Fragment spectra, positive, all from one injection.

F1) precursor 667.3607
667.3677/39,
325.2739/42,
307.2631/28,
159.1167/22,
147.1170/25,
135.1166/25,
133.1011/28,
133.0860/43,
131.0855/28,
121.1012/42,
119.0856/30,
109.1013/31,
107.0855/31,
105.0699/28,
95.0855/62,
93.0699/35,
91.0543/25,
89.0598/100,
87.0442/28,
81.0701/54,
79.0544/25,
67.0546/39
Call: By mass alone: 159.1167 C12H15+, 147.1170 C11H15+, 135.1166 C10H15+, 121.1012 C9H13+, 119.0856 C9H11+, 109.1013 C8H13+, 107.0855 C8H11+, 105.0699 C8H9+, 95.0855 C7H11+, 93.0699 C7H9+, 91.0543 C7H7+, 89.0598 C4H9O2+, 87.0442 C4H7O2+, 81.0701 C6H9+, 79.0544 C6H7+, 67.0546 C5H7+. Retention time: 433 s.

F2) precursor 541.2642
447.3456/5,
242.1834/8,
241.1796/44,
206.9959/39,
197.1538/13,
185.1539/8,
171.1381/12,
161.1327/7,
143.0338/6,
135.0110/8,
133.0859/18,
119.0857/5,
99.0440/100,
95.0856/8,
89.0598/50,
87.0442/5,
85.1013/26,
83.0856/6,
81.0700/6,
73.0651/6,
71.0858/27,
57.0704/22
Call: By mass alone: 171.1381 C10H19O2+, 161.1327 C12H17+, 99.0440 C5H7O2+, 95.0856 C7H11+, 89.0598 C4H9O2+, 87.0442 C4H7O2+, 85.1013 C6H13+, 83.0856 C6H11+, 81.0700 C6H9+, 73.0651 C4H9O+, 71.0858 C5H11+, 57.0704 C4H9+. Retention time: 340 s.

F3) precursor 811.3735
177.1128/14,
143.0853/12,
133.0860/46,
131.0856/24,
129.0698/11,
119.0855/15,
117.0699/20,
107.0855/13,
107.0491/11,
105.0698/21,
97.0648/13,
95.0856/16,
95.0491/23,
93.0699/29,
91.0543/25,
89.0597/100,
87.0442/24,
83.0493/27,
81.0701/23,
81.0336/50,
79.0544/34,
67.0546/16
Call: By mass alone: 143.0853 C11H11+, 129.0698 C10H9+, 119.0855 C9H11+, 117.0699 C9H9+, 107.0855 C8H11+, 107.0491 C7H7O+, 105.0698 C8H9+, 97.0648 C6H9O+, 95.0856 C7H11+, 95.0491 C6H7O+, 93.0699 C7H9+, 91.0543 C7H7+, 89.0597 C4H9O2+, 87.0442 C4H7O2+, 83.0493 C5H7O+, 81.0701 C6H9+, 81.0336 C5H5O+, 79.0544 C6H7+, 67.0546 C5H7+. Retention time: 357 s.

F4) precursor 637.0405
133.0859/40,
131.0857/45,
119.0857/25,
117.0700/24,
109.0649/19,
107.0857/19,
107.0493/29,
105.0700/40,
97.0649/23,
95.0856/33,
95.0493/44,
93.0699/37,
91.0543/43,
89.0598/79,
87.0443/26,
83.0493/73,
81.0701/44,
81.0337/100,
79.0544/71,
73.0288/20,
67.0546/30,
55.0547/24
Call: By mass alone: 119.0857 C9H11+, 117.0700 C9H9+, 109.0649 C7H9O+, 107.0857 C8H11+, 107.0493 C7H7O+, 105.0700 C8H9+, 97.0649 C6H9O+, 95.0856 C7H11+, 95.0493 C6H7O+, 93.0699 C7H9+, 91.0543 C7H7+, 89.0598 C4H9O2+, 87.0443 C4H7O2+, 83.0493 C5H7O+, 81.0701 C6H9+, 81.0337 C5H5O+, 79.0544 C6H7+, 73.0288 C3H5O2+, 67.0546 C5H7+, 55.0547 C4H7+. Formula candidates: C24H17N2O19+ (score 0.16, explains 100%). Retention time: 290 s.

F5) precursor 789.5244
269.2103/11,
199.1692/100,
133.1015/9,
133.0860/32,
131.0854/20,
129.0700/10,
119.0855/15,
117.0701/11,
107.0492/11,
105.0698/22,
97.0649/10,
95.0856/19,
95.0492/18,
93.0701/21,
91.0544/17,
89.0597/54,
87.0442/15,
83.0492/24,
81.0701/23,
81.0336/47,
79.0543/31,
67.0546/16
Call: By mass alone: 129.0700 C10H9+, 119.0855 C9H11+, 117.0701 C9H9+, 107.0492 C7H7O+, 105.0698 C8H9+, 97.0649 C6H9O+, 95.0856 C7H11+, 95.0492 C6H7O+, 93.0701 C7H9+, 91.0544 C7H7+, 89.0597 C4H9O2+, 87.0442 C4H7O2+, 83.0492 C5H7O+, 81.0701 C6H9+, 81.0336 C5H5O+, 79.0543 C6H7+, 67.0546 C5H7+. Retention time: 361 s.

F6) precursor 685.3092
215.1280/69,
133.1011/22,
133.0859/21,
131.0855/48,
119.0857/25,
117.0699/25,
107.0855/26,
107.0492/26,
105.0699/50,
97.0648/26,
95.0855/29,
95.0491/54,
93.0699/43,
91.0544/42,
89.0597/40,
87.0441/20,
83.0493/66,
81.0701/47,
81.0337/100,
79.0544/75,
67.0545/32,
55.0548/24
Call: By mass alone: 119.0857 C9H11+, 117.0699 C9H9+, 107.0855 C8H11+, 107.0492 C7H7O+, 105.0699 C8H9+, 97.0648 C6H9O+, 95.0855 C7H11+, 95.0491 C6H7O+, 93.0699 C7H9+, 91.0544 C7H7+, 89.0597 C4H9O2+, 87.0441 C4H7O2+, 83.0493 C5H7O+, 81.0701 C6H9+, 81.0337 C5H5O+, 79.0544 C6H7+, 67.0545 C5H7+, 55.0548 C4H7+. Retention time: 305 s.

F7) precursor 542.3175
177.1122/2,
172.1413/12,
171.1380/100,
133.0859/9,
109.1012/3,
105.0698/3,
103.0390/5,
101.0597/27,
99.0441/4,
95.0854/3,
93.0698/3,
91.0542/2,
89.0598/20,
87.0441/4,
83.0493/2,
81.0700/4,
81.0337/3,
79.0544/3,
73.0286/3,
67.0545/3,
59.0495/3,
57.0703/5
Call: By mass alone: 171.1380 C10H19O2+, 103.0390 C4H7O3+, 101.0597 C5H9O2+, 89.0598 C4H9O2+, 57.0703 C4H9+. Formula candidates: C24H48NO12+ (score 0.38, explains 94%). Retention time: 323 s.

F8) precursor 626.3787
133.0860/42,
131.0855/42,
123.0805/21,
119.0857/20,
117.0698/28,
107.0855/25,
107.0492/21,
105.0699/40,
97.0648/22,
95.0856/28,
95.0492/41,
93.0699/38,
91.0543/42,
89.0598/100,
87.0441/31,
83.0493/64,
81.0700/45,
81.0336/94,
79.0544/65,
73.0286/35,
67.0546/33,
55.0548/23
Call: By mass alone: 123.0805 C8H11O+, 119.0857 C9H11+, 117.0698 C9H9+, 107.0855 C8H11+, 107.0492 C7H7O+, 105.0699 C8H9+, 97.0648 C6H9O+, 95.0856 C7H11+, 95.0492 C6H7O+, 93.0699 C7H9+, 91.0543 C7H7+, 89.0598 C4H9O2+, 87.0441 C4H7O2+, 83.0493 C5H7O+, 81.0700 C6H9+, 81.0336 C5H5O+, 79.0544 C6H7+, 73.0286 C3H5O2+, 67.0546 C5H7+, 55.0548 C4H7+. Formula candidates: C35H52N3O7+ (score 0.37, explains 100%). Retention time: 291 s.

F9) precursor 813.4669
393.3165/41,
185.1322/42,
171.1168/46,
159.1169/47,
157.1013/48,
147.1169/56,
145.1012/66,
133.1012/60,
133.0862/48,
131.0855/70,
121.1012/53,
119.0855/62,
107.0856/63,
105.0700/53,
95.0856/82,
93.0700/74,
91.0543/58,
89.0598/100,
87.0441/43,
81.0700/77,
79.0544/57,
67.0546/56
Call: By mass alone: 171.1168 C13H15+, 159.1169 C12H15+, 157.1013 C12H13+, 147.1169 C11H15+, 145.1012 C11H13+, 121.1012 C9H13+, 119.0855 C9H11+, 107.0856 C8H11+, 105.0700 C8H9+, 95.0856 C7H11+, 93.0700 C7H9+, 91.0543 C7H7+, 89.0598 C4H9O2+, 87.0441 C4H7O2+, 81.0700 C6H9+, 79.0544 C6H7+, 67.0546 C5H7+. Retention time: 423 s.

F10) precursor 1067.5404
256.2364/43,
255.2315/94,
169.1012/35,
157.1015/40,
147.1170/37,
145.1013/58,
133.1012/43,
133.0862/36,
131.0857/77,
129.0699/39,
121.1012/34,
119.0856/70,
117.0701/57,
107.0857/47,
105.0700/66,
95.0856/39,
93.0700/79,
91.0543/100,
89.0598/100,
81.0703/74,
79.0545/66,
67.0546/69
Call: By mass alone: 169.1012 C13H13+, 157.1015 C12H13+, 147.1170 C11H15+, 145.1013 C11H13+, 129.0699 C10H9+, 121.1012 C9H13+, 119.0856 C9H11+, 117.0701 C9H9+, 107.0857 C8H11+, 105.0700 C8H9+, 95.0856 C7H11+, 93.0700 C7H9+, 91.0543 C7H7+, 89.0598 C4H9O2+, 81.0703 C6H9+, 79.0545 C6H7+, 67.0546 C5H7+. Retention time: 433 s.

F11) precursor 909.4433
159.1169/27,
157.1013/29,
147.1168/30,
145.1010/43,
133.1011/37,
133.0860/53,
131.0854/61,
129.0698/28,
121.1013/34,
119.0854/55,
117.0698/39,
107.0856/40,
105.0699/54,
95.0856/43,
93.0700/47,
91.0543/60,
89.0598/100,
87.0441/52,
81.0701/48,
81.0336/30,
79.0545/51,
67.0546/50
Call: By mass alone: 159.1169 C12H15+, 157.1013 C12H13+, 147.1168 C11H15+, 145.1010 C11H13+, 129.0698 C10H9+, 121.1013 C9H13+, 119.0854 C9H11+, 117.0698 C9H9+, 107.0856 C8H11+, 105.0699 C8H9+, 95.0856 C7H11+, 93.0700 C7H9+, 91.0543 C7H7+, 89.0598 C4H9O2+, 87.0441 C4H7O2+, 81.0701 C6H9+, 81.0336 C5H5O+, 79.0545 C6H7+, 67.0546 C5H7+. Retention time: 425 s.

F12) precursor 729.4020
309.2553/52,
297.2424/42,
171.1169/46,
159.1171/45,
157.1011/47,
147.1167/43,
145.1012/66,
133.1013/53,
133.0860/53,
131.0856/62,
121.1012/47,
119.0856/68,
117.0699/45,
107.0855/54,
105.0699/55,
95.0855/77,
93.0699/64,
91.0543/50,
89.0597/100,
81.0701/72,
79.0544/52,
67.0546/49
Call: By mass alone: 171.1169 C13H15+, 159.1171 C12H15+, 157.1011 C12H13+, 147.1167 C11H15+, 145.1012 C11H13+, 121.1012 C9H13+, 119.0856 C9H11+, 117.0699 C9H9+, 107.0855 C8H11+, 105.0699 C8H9+, 95.0855 C7H11+, 93.0699 C7H9+, 91.0543 C7H7+, 89.0597 C4H9O2+, 81.0701 C6H9+, 79.0544 C6H7+, 67.0546 C5H7+. Formula candidates: C37H61O14+ (score 0.11, explains 95%); C35H62NaO14+ (score 0.08, explains 100%). Retention time: 422 s.

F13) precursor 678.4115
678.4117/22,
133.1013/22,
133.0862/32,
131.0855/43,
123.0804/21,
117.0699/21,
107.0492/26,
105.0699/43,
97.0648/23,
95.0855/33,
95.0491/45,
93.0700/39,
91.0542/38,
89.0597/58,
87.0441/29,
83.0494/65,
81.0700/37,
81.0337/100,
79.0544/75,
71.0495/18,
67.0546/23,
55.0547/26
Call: Formula candidates: C37H61NO8P+ (score 0.54, explains 100%). If right, neutral C37H60NO8P, [M+H]+. Assuming C37H61NO8P+: peaks explained: 123.0804 C8H11O+, 117.0699 C9H9+, 107.0492 C7H7O+, 105.0699 C8H9+, 97.0648 C6H9O+, 95.0855 C7H11+, 95.0491 C6H7O+, 93.0700 C7H9+, 91.0542 C7H7+, 87.0441 C4H7O2+, 83.0494 C5H7O+, 81.0700 C6H9+, 81.0337 C5H5O+, 79.0544 C6H7+, 71.0495 C4H7O+, 67.0546 C5H7+, 55.0547 C4H7+. Retention time: 308 s.

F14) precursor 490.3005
426.1398/40,
421.1345/48,
403.1241/77,
353.2339/29 "C23H31NO2+•",
293.2116/79 "C18H29O3+ (loss of C6H15NO6)",
233.1903/100 "C16H25O+",
215.1797/61 "C16H23+",
175.1480/91 "C13H19+",
159.1171/27 "C12H15+",
149.1326/30 "C11H17+",
145.1011/34 "C11H13+",
135.1163/31 "C10H15+",
133.1011/40,
133.0862/29,
131.0861/28,
119.0858/44 "C9H11+",
105.0701/39 "C8H9+",
95.0856/38 "C7H11+",
93.0700/34 "C7H9+",
91.0543/27 "C7H7+",
89.0598/83 "C4H9O2+",
81.0701/42 "C6H9+"
Call: Best ion formula, uncertain: C24H44NO9+. Retention time: 368 s.

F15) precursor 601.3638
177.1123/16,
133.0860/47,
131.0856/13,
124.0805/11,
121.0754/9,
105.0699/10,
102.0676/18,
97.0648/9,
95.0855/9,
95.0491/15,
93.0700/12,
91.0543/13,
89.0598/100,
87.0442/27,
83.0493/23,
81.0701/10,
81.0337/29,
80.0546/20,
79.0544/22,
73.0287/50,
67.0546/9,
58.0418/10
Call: By mass alone: 121.0754 C7H9N2+, 105.0699 C8H9+, 97.0648 C6H9O+, 95.0855 C7H11+, 95.0491 C6H7O+, 93.0700 C7H9+, 91.0543 C7H7+, 89.0598 C4H9O2+, 87.0442 C4H7O2+, 83.0493 C5H7O+, 81.0701 C6H9+, 81.0337 C5H5O+, 79.0544 C6H7+, 73.0287 C3H5O2+, 67.0546 C5H7+. Retention time: 270 s.

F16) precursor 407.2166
407.2179/17 "C21H31N2O6+ (precursor)",
347.1959/14 "C19H27N2O4+ (loss of C2H4O2)",
282.1333/56 "C14H20NO5+ (loss of C7H11NO)",
264.1234/10 "C14H18NO4+ (loss of C7H13NO2)",
222.1127/5 "C12H16NO3+ (loss of C9H15NO3)",
210.1126/31 "C11H16NO3+ (loss of C10H15NO3)",
192.1015/31 "C11H14NO2+",
174.0915/41 "C11H12NO+",
150.0910/19 "C9H12NO+",
143.1069/5 "C8H15O2+",
133.0860/11,
132.0806/10 "C9H10N+",
126.0916/9 "C7H12NO+",
119.0854/4 "C9H11+",
105.0704/4,
95.0855/4 "C7H11+",
93.0701/5 "C7H9+",
89.0598/29,
81.0700/9 "C6H9+",
79.0544/4 "C6H7+",
73.0287/100 "C3H5O2+",
67.0545/4 "C5H7+"
Call: Best ion formula, uncertain: C21H31N2O6+. Retention time: 283 s.

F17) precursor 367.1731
367.1733/73 "C17H28NaO7+ (precursor)",
322.1830/17,
308.1677/30,
307.1508/100 "C15H24NaO5+ (loss of C2H4O2)",
307.1155/16 "C14H20NaO6+ (loss of C3H8O)",
247.1304/44 "C13H20NaO3+ (loss of C4H8O4)",
225.1487/14 "C13H21O3+ (loss of C4H7NaO4)",
165.1275/27 "C11H17O+",
155.1432/22 "C10H19O+",
147.1170/22 "C11H15+",
132.0115/57,
123.0805/15 "C8H11O+",
121.1013/12 "C9H13+",
116.0708/20,
107.0857/30 "C8H11+",
105.0699/21 "C8H9+",
95.0856/21 "C7H11+",
93.0697/18 "C7H9+",
89.0599/13 "C4H9O2+",
81.0700/14 "C6H9+",
79.0544/18 "C6H7+",
67.0546/13 "C5H7+"
Call: Ion C17H28NaO7+, likely [M+Na]+ of C17H28O7; structure open. A better scan would help confirm this. Retention time: 280 s.

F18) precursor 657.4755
447.3474/5,
175.1331/7 "C9H19O3+",
133.0860/9,
131.0856/8,
117.0910/31 "C6H13O2+",
115.0754/8 "C6H11O2+",
107.0857/5 "C8H11+",
105.0700/6 "C8H9+",
97.0649/5 "C6H9O+",
95.0855/7 "C7H11+",
95.0493/7 "C6H7O+",
93.0700/7 "C7H9+",
91.0542/7 "C7H7+",
89.0597/20 "C4H9O2+",
87.0441/8 "C4H7O2+",
83.0492/8 "C5H7O+",
81.0701/8 "C6H9+",
81.0337/12 "C5H5O+",
79.0544/13 "C6H7+",
67.0545/5 "C5H7+",
59.0496/100 "C3H7O+",
57.0339/12 "C3H5O+"
Call: Tentatively PPG (11), CC(O)COC(C)COC(C)COC(C)COC(C)COC(C)COC(C)COC(C)COC(C)COC(C)COC(C)CO (C33H68O12, [M+H]+). Retention time: 336 s.
Chance of each structure for C33H68O12 [M+H]+: PPG (11), CC(O)COC(C)COC(C)COC(C)COC(C)COC(C)COC(C)COC(C)COC(C)COC(C)COC(C)CO, p=65% | not listed, p=35%

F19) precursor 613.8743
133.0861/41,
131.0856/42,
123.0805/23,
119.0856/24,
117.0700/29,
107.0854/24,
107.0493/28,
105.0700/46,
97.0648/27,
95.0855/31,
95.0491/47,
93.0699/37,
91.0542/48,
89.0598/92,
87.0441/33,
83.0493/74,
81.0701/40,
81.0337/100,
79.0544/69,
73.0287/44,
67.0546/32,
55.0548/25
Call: By mass alone: 123.0805 C8H11O+, 119.0856 C9H11+, 117.0700 C9H9+, 107.0854 C8H11+, 107.0493 C7H7O+, 105.0700 C8H9+, 97.0648 C6H9O+, 95.0855 C7H11+, 95.0491 C6H7O+, 93.0699 C7H9+, 91.0542 C7H7+, 89.0598 C4H9O2+, 87.0441 C4H7O2+, 83.0493 C5H7O+, 81.0701 C6H9+, 81.0337 C5H5O+, 79.0544 C6H7+, 73.0287 C3H5O2+, 67.0546 C5H7+, 55.0548 C4H7+. Formula candidates: C13H13BrNO18S2+ (score 0.11, explains 100%). Retention time: 281 s.

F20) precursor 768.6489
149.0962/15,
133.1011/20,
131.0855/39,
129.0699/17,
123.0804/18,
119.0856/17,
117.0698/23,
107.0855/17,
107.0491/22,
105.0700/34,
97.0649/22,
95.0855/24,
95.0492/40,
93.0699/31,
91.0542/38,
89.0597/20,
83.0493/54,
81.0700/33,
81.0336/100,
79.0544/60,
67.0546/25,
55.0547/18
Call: By mass alone: 149.0962 C10H13O+, 129.0699 C10H9+, 123.0804 C8H11O+, 119.0856 C9H11+, 117.0698 C9H9+, 107.0855 C8H11+, 107.0491 C7H7O+, 105.0700 C8H9+, 97.0649 C6H9O+, 95.0855 C7H11+, 95.0492 C6H7O+, 93.0699 C7H9+, 91.0542 C7H7+, 89.0597 C4H9O2+, 83.0493 C5H7O+, 81.0700 C6H9+, 81.0336 C5H5O+, 79.0544 C6H7+, 67.0546 C5H7+, 55.0547 C4H7+. Retention time: 286 s.

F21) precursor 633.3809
633.3824/100 "C30H58NaO12+ (precursor)",
576.3827/2,
575.3769/13,
451.2147/4 "C18H36NaO11+ (loss of C12H22O)",
433.2031/2 "C18H34NaO10+",
407.1891/4 "C16H32NaO10+",
393.2100/1 "C16H34NaO9+",
375.2000/1,
319.1369/2 "C12H24NaO8+",
296.1738/1,
275.1097/2 "C10H20NaO7+",
261.1301/1,
227.2011/1 "C14H27O2+",
133.0859/1,
89.0598/2 "C4H9O2+",
87.0441/1 "C4H7O2+"
Call: Likely CCCCCCCCCCCC(=O)OCCOCCOCCOCCOCCOCCOCCOCCOCC(=O)O or a close isomer (C30H58O12, [M+Na]+). Retention time: 405 s.
Chance of each structure for C30H58O12 [M+Na]+: CCCCCCCCCCCC(=O)OCCOCCOCCOCCOCCOCCOCCOCCOCC(=O)O, p=74% | not listed, p=26%

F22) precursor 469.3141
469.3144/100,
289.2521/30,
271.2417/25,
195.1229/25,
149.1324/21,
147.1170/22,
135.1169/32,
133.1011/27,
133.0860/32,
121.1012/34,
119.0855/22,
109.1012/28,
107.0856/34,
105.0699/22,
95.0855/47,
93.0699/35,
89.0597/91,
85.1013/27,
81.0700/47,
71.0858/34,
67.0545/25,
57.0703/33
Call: Losses from the precursor: C6H12O6 to 289.2521. Formula candidates: C26H45O7+ (score 0.50, explains 100%). Assuming C26H45O7+: assigned ions: 289.2521 C20H33O+, 271.2417 C20H31+, 195.1229 C8H19O5+, 149.1324 C11H17+, 147.1170 C11H15+, 135.1169 C10H15+, 121.1012 C9H13+, 119.0855 C9H11+, 109.1012 C8H13+, 107.0856 C8H11+, 105.0699 C8H9+, 95.0855 C7H11+, 93.0699 C7H9+, 85.1013 C6H13+, 81.0700 C6H9+, 71.0858 C5H11+, 67.0545 C5H7+, 57.0703 C4H9+. Retention time: 423 s.

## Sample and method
Organism: Homo sapiens
Acquired on: Q Exactive
Preparation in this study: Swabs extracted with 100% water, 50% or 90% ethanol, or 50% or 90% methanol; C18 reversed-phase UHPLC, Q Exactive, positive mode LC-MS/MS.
Swab type: S1
Method: C18 RP-UHPLC Q Exactive positive
Extract: 90% methanol
Material: feces
Project: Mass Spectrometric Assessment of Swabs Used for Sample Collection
